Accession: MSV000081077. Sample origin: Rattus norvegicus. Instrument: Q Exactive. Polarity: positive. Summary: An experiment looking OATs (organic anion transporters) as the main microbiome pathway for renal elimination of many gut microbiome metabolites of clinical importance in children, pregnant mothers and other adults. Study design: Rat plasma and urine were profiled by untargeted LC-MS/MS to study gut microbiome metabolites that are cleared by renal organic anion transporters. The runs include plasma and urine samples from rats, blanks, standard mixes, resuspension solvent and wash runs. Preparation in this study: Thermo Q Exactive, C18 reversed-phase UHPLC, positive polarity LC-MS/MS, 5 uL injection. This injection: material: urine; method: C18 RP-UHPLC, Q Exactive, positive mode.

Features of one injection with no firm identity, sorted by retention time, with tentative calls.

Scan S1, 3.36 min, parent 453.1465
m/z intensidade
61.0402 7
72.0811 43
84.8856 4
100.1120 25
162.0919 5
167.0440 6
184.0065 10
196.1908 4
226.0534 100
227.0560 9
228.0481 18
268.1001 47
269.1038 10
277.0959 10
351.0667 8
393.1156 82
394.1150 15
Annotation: Fragments with one fitting formula: 100.1120 C6H14N+, 72.0811 C4H10N+. Formula candidates: C16H29N4O7S2+ (score 0.08, explains 89%). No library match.

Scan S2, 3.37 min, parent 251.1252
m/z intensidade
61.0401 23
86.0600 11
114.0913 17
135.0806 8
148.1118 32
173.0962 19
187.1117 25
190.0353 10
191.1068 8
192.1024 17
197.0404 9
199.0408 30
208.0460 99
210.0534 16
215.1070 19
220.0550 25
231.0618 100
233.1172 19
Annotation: Fragments with one fitting formula: 148.1118 C10H14N+, 114.0913 C6H12NO+, 86.0600 C4H8NO+. No formula scored well. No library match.

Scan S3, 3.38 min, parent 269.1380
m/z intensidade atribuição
61.0401 24
109.1012 15 C8H13+ (loss of C6H8O5)
135.0805 27 C9H11O+ (loss of C5H10O4)
145.1010 36 C11H13+ (loss of C3H8O5)
149.0603 21 C9H9O2+ (loss of C5H12O3)
163.1119 23 C11H15O+ (loss of C3H6O4)
169.1013 15 C13H13+ (loss of CH8O5)
173.0960 36 C12H13O+ (loss of C2H8O4)
187.1115 49 C13H15O+ (loss of CH6O4)
189.1274 30 C13H17O+ (loss of CH4O4)
191.1071 72 C12H15O2+ (loss of C2H6O3)
205.1228 23 C13H17O2+ (loss of CH2O2 + H2O)
208.0753 100
215.1067 77 C14H15O2+ (loss of 3 H2O)
228.2332 30
229.0898 42
233.1167 72 C14H17O3+ (loss of 2 H2O)
251.1275 32 C14H19O4+ (loss of H2O)
Annotation: Likely formula C14H20O5 ([M+H]+, ion C14H21O5+).

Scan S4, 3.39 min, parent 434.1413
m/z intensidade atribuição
105.0335 25 C7H5O+
148.0790 2
204.1383 11 C13H18NO+
268.0999 100 C13H18NO3S+ (loss of C4H10N2O3S)
269.1031 17
393.1149 8 C15H25N2O6S2+ (loss of C2H3N)
Annotation: Best ion formula, uncertain: C17H28N3O6S2+. Another ion of the same compound would help confirm this.

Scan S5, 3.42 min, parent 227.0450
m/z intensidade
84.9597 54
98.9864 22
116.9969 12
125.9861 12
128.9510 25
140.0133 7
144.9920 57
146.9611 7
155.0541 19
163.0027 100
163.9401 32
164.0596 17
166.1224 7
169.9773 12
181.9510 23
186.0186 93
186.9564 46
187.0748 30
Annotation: No formula scored well. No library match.

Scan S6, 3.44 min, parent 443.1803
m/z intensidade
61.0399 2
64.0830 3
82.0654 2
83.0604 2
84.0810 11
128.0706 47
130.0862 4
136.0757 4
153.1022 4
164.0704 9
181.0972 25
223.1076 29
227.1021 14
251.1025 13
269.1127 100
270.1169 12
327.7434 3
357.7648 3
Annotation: Fragments with one fitting formula: 128.0706 C6H10NO2+, 84.0810 C5H10N+. Formula candidates: C23H27N2O7+ (score 0.31, explains 86%). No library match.

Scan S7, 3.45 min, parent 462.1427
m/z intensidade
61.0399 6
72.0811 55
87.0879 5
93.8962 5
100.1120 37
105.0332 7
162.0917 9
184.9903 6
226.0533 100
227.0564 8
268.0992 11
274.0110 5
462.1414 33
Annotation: Fragments with one fitting formula: 100.1120 C6H14N+, 72.0811 C4H10N+. Formula candidates: C22H25ClN3O6+ (score 0.28, explains 91%). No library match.

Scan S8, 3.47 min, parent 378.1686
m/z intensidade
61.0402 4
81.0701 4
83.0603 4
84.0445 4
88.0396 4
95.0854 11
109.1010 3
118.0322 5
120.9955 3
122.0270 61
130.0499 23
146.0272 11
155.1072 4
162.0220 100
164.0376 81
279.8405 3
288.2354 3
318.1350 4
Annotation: Fragments with one fitting formula: 130.0499 C5H8NO3+, 95.0854 C7H11+. Formula candidates: C15H28N3O6S+ (score 0.13, explains 89%). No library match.

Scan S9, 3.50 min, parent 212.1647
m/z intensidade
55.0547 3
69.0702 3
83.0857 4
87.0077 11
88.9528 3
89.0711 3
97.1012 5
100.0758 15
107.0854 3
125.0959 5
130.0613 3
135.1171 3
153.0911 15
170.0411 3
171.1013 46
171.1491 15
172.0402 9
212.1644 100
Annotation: Best ion formula, uncertain: C12H22NO2+. The call may need more than this one scan.

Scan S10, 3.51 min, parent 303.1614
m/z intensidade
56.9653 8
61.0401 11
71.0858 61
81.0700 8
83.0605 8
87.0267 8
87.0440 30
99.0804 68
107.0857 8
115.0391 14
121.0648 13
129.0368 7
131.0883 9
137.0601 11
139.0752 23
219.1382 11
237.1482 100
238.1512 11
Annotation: Fragments with one fitting formula: 137.0601 C8H9O2+, 115.0391 C5H7O3+, 107.0857 C8H11+, 99.0804 C6H11O+, 87.0440 C4H7O2+, 83.0605 C4H7N2+, 81.0700 C6H9+, 71.0858 C5H11+. Formula candidates: C15H27O4S+ (score 0.16, explains 82%). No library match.

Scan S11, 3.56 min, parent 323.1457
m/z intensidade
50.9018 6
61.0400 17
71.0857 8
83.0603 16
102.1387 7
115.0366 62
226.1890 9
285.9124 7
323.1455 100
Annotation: Fragments with one fitting formula: 83.0603 C4H7N2+, 71.0857 C5H11+. No formula scored well. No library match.

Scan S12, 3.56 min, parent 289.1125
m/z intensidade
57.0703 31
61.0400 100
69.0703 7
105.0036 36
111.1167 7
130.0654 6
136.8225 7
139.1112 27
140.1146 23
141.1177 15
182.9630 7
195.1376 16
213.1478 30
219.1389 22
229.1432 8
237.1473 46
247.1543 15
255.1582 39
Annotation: Fragments with one fitting formula: 130.0654 C9H8N+, 69.0703 C5H9+, 57.0703 C4H9+. No formula scored well. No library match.

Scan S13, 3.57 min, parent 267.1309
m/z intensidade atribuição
69.0702 22 C5H9+ (loss of C6H11N2NaO4)
71.0857 3
87.0191 3
111.1169 3
139.1117 100 C9H15O+ (loss of C2H5N2NaO3)
156.1385 7 C9H18NO+ (loss of C2H2NNaO3)
186.0181 3
199.1439 9 C10H19N2O2+ (loss of CHNaO2)
203.1422 3
225.9682 3
227.1398 18 C11H19N2O3+ (loss of HNaO)
250.1043 3
267.1306 3 C11H20N2NaO4+ precursor
Annotation: [M+Na]+ of C11H20N2O4; best candidate, uncertain: 2-(carbamoylcarbamoyl)-2-ethyl-3-methylhexanoic acid, CCCC(C)C(CC)(C(=O)O)C(=O)NC(N)=O. Likely class: Carboxylic acids and derivatives. Another ion of the same compound would help confirm this.

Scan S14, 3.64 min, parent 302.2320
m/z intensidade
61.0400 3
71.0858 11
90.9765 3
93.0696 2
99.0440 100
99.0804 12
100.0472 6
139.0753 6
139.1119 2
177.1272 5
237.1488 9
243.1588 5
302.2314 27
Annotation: Fragments with one fitting formula: 99.0804 C6H11O+, 99.0440 C5H7O2+, 71.0858 C5H11+. Formula candidates: C16H32NO4+ (score 0.43, explains 62%). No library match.

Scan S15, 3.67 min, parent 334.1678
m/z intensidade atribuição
69.0703 4
76.0218 3
84.0445 14 C4H6NO+
107.0855 3
118.0321 13 C4H8NOS+
122.0270 24 C3H8NO2S+
130.0499 88 C5H8NO3+
131.0534 6
135.1166 8 C10H15+ (loss of C5H13NO5S)
136.1204 2
146.0267 5 C5H8NO2S+ (loss of C10H20O3)
153.1272 12 C10H17O+ (loss of C5H11NO4S)
164.0374 9 C5H10NO3S+ (loss of C10H18O2)
171.1376 4
228.1416 10 C12H22NOS+ (loss of C3H6O4)
255.0651 100
270.1512 12 C14H24NO2S+ (loss of CH2O2 + H2O)
288.1613 12
Annotation: Likely formula C15H27NO5S ([M+H]+, ion C15H28NO5S+). Likely class: Carboxylic acids and derivatives. This scan alone may not settle the call.
Candidates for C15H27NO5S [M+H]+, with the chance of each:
10% CCCCCCCC(CC(=O)O)SCC(NC(C)=O)C(=O)O (in silico)
5% CCCCCCCC(O)CC(=O)SCC(NC(C)=O)C(=O)O (in silico)
85% not listed
